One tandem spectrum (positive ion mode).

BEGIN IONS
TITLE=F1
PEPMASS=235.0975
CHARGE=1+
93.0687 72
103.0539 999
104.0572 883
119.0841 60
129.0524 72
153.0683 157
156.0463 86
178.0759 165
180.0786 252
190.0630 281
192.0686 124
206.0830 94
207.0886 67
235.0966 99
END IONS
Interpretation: Tentative composition C13H15O4+.
Assigned peaks: 93.0687: C7H9+ | 103.0539: C8H7+ | 180.0786: C10H12O3+• | 190.0630: C11H10O3+• | 235.0966: precursor

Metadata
Source: Homo sapiens
Instrument: 6545 Q-TOF LC/MS
Study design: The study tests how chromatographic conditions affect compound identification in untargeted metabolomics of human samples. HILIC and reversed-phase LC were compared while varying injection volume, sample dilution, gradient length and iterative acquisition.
Dose: 15 uL injection
Project: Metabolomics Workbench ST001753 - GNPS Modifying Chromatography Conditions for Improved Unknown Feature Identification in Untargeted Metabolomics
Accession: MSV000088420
